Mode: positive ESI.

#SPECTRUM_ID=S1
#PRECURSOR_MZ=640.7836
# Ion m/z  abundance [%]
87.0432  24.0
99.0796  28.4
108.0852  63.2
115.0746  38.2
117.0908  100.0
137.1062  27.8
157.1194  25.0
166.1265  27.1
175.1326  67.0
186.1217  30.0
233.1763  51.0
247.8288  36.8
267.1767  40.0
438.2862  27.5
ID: Low-mass fragments fit 137.1062 C8H13N2+, 117.0908 C6H13O2+, 115.0746 C6H11O2+, 87.0432 C4H7O2+. RT = 557 s

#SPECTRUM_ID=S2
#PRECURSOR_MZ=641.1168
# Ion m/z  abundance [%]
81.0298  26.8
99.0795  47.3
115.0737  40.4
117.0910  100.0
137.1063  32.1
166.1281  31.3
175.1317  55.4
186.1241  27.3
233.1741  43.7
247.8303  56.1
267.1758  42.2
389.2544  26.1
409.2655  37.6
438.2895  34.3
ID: Low-mass fragments fit 137.1063 C8H13N2+, 117.0910 C6H13O2+. RT = 558 s

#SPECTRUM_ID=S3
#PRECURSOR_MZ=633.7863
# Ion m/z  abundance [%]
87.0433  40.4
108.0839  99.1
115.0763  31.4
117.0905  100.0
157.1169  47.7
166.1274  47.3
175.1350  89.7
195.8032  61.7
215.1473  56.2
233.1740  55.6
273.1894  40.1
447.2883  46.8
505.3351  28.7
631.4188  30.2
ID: Low-mass fragments fit 117.0905 C6H13O2+, 87.0433 C4H7O2+. RT = 558 s

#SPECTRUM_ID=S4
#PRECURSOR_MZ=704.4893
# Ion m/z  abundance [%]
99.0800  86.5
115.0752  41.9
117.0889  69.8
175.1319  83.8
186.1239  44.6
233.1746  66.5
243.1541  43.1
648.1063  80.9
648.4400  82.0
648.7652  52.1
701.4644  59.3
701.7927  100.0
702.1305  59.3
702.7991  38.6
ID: Low-mass fragments fit 115.0752 C6H11O2+, 99.0800 C6H11O+. RT = 558 s

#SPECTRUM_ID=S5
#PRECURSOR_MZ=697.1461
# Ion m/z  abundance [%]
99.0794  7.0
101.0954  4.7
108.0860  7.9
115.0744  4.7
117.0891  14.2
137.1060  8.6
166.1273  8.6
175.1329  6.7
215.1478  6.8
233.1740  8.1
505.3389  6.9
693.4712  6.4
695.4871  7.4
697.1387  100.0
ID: Low-mass fragments fit 137.1060 C8H13N2+. RT = 558 s

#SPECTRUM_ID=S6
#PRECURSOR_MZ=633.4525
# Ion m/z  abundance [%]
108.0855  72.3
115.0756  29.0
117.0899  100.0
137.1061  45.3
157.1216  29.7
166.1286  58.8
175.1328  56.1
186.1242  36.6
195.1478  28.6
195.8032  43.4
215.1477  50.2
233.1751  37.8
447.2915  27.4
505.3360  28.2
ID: Low-mass fragments fit 157.1216 C9H17O2+, 137.1061 C8H13N2+. RT = 559 s

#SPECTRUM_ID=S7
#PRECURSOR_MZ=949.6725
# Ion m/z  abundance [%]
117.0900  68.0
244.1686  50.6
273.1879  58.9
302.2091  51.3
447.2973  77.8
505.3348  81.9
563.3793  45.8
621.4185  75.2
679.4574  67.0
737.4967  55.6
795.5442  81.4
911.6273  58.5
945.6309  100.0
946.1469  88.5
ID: No confident match or formula. RT = 560 s

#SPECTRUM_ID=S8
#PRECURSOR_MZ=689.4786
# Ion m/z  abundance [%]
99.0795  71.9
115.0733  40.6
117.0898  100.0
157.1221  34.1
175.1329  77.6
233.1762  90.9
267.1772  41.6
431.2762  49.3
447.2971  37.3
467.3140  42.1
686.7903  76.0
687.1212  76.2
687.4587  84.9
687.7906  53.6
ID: Low-mass fragments fit 157.1221 C9H17O2+. RT = 560 s

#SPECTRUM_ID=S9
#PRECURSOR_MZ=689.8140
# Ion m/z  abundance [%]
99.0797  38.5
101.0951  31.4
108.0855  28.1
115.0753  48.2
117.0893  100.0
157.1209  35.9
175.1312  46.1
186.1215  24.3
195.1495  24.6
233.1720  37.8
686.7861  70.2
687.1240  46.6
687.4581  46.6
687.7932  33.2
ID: Low-mass fragments fit 115.0753 C6H11O2+. RT = 561 s

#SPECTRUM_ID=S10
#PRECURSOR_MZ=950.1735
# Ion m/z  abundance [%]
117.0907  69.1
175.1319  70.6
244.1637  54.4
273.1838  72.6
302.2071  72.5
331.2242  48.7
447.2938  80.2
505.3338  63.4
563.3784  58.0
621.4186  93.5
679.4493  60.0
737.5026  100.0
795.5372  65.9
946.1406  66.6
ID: Low-mass fragments fit 117.0907 C6H13O2+. RT = 561 s

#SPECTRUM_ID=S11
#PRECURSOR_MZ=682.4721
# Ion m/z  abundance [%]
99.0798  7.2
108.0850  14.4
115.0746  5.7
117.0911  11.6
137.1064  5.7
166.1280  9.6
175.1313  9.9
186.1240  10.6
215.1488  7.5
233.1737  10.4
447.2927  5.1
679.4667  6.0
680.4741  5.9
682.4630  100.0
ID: Low-mass fragments fit 137.1064 C8H13N2+, 117.0911 C6H13O2+, 115.0746 C6H11O2+, 99.0798 C6H11O+. RT = 562 s

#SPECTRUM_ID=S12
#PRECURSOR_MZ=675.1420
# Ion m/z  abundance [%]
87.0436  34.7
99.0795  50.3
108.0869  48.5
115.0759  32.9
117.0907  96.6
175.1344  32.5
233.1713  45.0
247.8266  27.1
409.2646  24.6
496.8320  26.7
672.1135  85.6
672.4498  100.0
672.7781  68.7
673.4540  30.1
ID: Low-mass fragments fit 117.0907 C6H13O2+, 87.0436 C4H7O2+. RT = 562 s

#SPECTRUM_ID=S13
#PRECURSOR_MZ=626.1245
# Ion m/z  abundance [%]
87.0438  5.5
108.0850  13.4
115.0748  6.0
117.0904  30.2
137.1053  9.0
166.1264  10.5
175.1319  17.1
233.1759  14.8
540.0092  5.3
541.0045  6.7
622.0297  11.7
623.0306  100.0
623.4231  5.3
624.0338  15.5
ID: Low-mass fragments fit 117.0904 C6H13O2+, 115.0748 C6H11O2+, 87.0438 C4H7O2+. RT = 562 s

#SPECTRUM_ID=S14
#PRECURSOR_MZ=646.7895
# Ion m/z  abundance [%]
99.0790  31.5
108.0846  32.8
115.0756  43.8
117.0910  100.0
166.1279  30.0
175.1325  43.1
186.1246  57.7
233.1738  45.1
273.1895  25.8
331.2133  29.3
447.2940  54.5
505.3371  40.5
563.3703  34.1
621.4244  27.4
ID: Low-mass fragments fit 117.0910 C6H13O2+. RT = 562 s

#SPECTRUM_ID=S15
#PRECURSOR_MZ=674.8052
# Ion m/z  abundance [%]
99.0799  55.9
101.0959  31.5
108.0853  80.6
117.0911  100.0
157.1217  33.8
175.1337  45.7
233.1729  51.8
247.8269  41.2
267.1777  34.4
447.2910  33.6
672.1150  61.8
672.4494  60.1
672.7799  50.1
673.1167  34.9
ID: Low-mass fragments fit 157.1217 C9H17O2+, 117.0911 C6H13O2+, 101.0959 C6H13O+, 99.0799 C6H11O+. RT = 563 s

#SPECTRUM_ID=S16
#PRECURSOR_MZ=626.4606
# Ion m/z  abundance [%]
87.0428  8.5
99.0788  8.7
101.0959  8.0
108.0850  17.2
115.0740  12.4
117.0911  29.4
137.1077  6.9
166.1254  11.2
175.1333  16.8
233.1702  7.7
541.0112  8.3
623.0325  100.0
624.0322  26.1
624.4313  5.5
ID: Low-mass fragments fit 117.0911 C6H13O2+, 101.0959 C6H13O+. RT = 563 s

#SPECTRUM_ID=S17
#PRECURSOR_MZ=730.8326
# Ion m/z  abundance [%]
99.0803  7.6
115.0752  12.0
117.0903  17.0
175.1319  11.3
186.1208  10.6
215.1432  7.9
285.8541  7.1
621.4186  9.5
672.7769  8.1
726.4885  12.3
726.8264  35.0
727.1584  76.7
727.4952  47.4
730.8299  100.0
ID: Low-mass fragments fit 117.0903 C6H13O2+, 115.0752 C6H11O2+, 99.0803 C6H11O+. RT = 564 s

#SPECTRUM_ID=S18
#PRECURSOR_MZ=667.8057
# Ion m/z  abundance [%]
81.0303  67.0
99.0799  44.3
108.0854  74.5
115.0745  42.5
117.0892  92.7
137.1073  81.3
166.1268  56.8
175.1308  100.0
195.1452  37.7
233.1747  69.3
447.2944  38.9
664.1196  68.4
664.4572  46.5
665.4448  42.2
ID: Low-mass fragments fit 137.1073 C8H13N2+, 99.0799 C6H11O+. RT = 564 s

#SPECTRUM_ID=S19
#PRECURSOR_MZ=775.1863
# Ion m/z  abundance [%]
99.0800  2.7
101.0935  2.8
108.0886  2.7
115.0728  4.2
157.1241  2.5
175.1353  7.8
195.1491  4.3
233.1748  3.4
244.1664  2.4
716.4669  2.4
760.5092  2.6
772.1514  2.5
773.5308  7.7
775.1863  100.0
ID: Low-mass fragments fit 99.0800 C6H11O+. RT = 565 s

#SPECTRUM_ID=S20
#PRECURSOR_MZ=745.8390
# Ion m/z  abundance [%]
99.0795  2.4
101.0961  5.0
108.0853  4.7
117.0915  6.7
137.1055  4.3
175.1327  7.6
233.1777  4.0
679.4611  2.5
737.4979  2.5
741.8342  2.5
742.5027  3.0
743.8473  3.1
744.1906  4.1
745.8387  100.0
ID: Low-mass fragments fit 101.0961 C6H13O+. RT = 565 s

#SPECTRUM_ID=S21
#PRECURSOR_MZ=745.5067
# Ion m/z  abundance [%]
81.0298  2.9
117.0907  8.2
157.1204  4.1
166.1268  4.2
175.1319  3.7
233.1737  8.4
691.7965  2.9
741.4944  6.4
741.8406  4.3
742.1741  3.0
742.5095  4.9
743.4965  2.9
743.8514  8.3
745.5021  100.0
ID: Low-mass fragments fit 117.0907 C6H13O2+. RT = 566 s

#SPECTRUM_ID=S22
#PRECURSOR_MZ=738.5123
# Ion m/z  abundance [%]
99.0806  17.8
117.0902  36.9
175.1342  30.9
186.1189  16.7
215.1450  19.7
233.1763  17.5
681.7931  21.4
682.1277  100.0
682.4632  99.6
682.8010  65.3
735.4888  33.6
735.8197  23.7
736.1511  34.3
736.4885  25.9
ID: Low-mass fragments fit 117.0902 C6H13O2+, 99.0806 C6H11O+. RT = 567 s

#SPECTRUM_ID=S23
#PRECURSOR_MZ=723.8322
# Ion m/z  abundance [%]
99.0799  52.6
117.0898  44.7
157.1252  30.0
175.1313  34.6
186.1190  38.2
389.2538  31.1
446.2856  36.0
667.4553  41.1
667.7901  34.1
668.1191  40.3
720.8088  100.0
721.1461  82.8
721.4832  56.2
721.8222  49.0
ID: Low-mass fragments fit 99.0799 C6H11O+. RT = 567 s

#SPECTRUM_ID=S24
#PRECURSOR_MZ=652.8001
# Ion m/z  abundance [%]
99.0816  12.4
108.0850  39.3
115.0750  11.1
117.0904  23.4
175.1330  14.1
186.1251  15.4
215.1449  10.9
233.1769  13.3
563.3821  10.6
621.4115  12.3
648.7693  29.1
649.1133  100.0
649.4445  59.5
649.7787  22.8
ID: Low-mass fragments fit 117.0904 C6H13O2+, 115.0750 C6H11O2+. RT = 567 s

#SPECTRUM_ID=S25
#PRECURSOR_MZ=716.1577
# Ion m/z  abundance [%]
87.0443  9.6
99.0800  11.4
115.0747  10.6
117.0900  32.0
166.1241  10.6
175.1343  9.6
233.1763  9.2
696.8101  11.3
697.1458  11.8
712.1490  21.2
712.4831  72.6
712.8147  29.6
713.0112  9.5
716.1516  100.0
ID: Low-mass fragments fit 115.0747 C6H11O2+, 99.0800 C6H11O+, 87.0443 C4H7O2+. RT = 568 s

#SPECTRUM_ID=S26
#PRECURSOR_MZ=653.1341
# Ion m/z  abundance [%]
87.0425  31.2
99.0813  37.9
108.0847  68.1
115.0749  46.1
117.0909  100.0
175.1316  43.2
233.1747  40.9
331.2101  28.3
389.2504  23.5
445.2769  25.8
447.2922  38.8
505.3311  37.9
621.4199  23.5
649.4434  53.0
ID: Low-mass fragments fit 117.0909 C6H13O2+, 115.0749 C6H11O2+. RT = 569 s

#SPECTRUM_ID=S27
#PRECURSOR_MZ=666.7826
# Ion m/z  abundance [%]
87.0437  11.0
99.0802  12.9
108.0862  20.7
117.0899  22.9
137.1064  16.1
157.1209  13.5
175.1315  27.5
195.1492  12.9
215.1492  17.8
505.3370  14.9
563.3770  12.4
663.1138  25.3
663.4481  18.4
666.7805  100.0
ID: Low-mass fragments fit 137.1064 C8H13N2+, 99.0802 C6H11O+, 87.0437 C4H7O2+. RT = 570 s

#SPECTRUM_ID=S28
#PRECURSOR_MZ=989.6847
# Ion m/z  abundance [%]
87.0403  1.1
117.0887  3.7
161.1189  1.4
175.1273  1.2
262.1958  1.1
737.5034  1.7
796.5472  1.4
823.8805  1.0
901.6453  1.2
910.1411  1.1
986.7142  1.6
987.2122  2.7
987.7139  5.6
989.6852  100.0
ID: Not annotated. RT = 572 s

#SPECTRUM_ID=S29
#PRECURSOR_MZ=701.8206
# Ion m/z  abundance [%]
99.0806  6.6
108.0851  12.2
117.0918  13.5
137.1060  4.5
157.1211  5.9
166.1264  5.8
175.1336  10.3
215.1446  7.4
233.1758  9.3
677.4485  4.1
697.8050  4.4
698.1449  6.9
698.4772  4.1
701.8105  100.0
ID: Low-mass fragments fit 137.1060 C8H13N2+, 99.0806 C6H11O+. RT = 573 s
